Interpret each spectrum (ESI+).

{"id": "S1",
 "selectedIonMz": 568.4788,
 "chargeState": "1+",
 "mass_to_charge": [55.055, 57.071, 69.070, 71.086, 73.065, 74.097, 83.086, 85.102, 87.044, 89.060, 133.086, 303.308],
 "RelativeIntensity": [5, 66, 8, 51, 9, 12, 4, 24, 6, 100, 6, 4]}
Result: [M+NH4]+ of C30H62O8; a weak lead is CCCCCCCCCCCCOCCOCCOCCOCCOCCOCCOCCOCCCC or something close to it. Likely class: Organooxygen compounds. Retention 681 s.
Ranked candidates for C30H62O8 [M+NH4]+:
57% CCCCCCCCCCCCOCCOCCOCCOCCOCCOCCOCCOCCCC
43% something else
Peaks:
m/z 55.055 C4H7+
m/z 57.071 C4H9+
m/z 69.070 C5H9+
m/z 71.086 C5H11+
m/z 73.065 C4H9O+
m/z 83.086 C6H11+
m/z 85.102 C6H13+
m/z 87.044 C4H7O2+

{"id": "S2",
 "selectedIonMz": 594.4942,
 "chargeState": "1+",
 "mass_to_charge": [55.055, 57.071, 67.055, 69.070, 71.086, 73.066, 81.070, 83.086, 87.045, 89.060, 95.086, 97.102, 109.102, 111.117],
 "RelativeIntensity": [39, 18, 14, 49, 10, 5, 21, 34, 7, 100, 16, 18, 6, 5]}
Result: [M+NH4]+ of C32H64O8; a weak lead is CCCCCCCCC=CCCCCCCCCOCCOCCOCCOCCOCCOCCOCCO or something close to it. Likely class: Organooxygen compounds. Retention 683 s.
Ranked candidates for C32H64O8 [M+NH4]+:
59% CCCCCCCCC=CCCCCCCCCOCCOCCOCCOCCOCCOCCOCCO
41% something else
Peaks:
m/z 55.055 C4H7+
m/z 57.071 C4H9+
m/z 67.055 C5H7+
m/z 69.070 C5H9+
m/z 71.086 C5H11+
m/z 73.066 C4H9O+
m/z 81.070 C6H9+
m/z 83.086 C6H11+
m/z 87.045 C4H7O2+
m/z 95.086 C7H11+
m/z 97.102 C7H13+
m/z 109.102 C8H13+
m/z 111.117 C8H15+

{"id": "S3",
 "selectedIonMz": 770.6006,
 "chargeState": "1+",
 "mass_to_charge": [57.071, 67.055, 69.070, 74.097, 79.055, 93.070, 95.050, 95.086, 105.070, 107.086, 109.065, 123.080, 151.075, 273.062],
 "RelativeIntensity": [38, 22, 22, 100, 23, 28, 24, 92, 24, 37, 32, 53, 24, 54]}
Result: Ion formula probably C40H84NO12+. Another ion of the same compound would help confirm this. Retention 680 s.
Peaks:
m/z 57.071 C4H9+
m/z 67.055 C5H7+
m/z 69.070 C5H9+
m/z 74.097 C4H12N+
m/z 79.055 C6H7+
m/z 93.070 C7H9+
m/z 95.050 C6H7O+
m/z 95.086 C7H11+
m/z 105.070 C8H9+
m/z 107.086 C8H11+
m/z 109.065 C7H9O+
m/z 123.080 C8H11O+
m/z 151.075 C9H11O2+

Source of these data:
Acquired on: Q Exactive HF
Preparation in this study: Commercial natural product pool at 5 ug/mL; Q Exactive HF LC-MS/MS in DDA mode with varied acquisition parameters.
Dose: 5 ug/mL
Material: commercial natural products pool
Method: DDA, NCE 50
Title: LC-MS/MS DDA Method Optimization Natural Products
